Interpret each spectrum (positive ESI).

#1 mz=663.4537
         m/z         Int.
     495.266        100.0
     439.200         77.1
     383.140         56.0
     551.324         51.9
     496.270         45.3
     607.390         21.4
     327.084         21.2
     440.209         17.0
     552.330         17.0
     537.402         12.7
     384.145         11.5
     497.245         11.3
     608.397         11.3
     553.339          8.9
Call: [M+H]+ of C42H63O4P, probably Tris(2,4-di-tert-butylphenyl)phosphate, CC(C)(C)c1ccc(OP(=O)(Oc2ccc(C(C)(C)C)cc2C(C)(C)C)Oc2ccc(C(C)(C)C)cc2C(C)(C)C)c(C(C)(C)C)c1. RT 451 s.

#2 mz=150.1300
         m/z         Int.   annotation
     150.128        100.0 C10H16N+ precursor
     135.105         54.5
     136.109          7.1
     134.097          6.5 C9H12N+ loss of CH4
     120.082          1.8
Call: Tentative composition C10H16N+. This scan alone may not settle the call. RT 454 s.

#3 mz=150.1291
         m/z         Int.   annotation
     150.129        100.0 C10H16N+ precursor
     135.105         55.6
     134.097          8.1 C9H12N+ loss of CH4
     136.107          5.8
     120.082          1.4
Call: Tentative composition C10H16N+. RT 465 s.

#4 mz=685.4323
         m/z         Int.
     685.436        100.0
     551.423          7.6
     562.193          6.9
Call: Tentative composition C42H63NaO4P+. This ion alone may not settle the call. RT 466 s.

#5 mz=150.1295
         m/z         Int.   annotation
     150.129        100.0 C10H16N+ precursor
     135.104         47.1
     134.097          7.6 C9H12N+ loss of CH4
     136.108          6.8
     120.083          1.3
Call: Tentative composition C10H16N+. RT 471 s.

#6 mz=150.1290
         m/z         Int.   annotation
     150.130        100.0 C10H16N+ precursor
     135.105         52.5
     134.098          7.4 C9H12N+ loss of CH4
     136.108          5.3
     120.080          2.1 C8H10N+ loss of C2H6
Call: Tentative composition C10H16N+. RT 476 s.

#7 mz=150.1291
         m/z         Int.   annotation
     150.129        100.0 C10H16N+ precursor
     135.105         52.3
     134.097          8.3 C9H12N+ loss of CH4
     136.108          6.2
Call: Tentative composition C10H16N+. RT 515 s.

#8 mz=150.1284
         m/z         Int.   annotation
     150.128        100.0 C10H16N+ precursor
     135.105         50.6
     136.108          7.9
     134.097          7.3 C9H12N+ loss of CH4
     120.083          1.2
Call: Tentative composition C10H16N+. RT 521 s.

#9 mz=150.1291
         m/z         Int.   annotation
     150.129        100.0 C10H16N+ precursor
     135.105         54.2
     134.096          5.9 C9H12N+ loss of CH4
     136.109          4.6
     120.080          1.8
Call: Tentative composition C10H16N+. RT 526 s.

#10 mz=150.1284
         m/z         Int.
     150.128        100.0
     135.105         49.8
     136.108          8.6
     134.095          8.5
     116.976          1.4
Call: Tentative composition C10H16N+. RT 532 s.

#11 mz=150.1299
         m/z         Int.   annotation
     150.129        100.0 C10H16N+ precursor
     135.103         45.3
     136.105          5.2
     134.096          4.7 C9H12N+ loss of CH4
Call: Tentative composition C10H16N+. RT 583 s.

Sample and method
Listed for the study as a whole: unidentified soil organisms, unidentified plant colonizing microorganisms
Instrument: micrOTOF-Q II
Preparation in this study: Swabs soaked in ethyl acetate used to sample plant surfaces and soil; extracts analysed by LC-MS on a micrOTOF-Q II.
Sample: extract: ethyl acetate
Project: Tomato Plant 3D Swabs with controls
MassIVE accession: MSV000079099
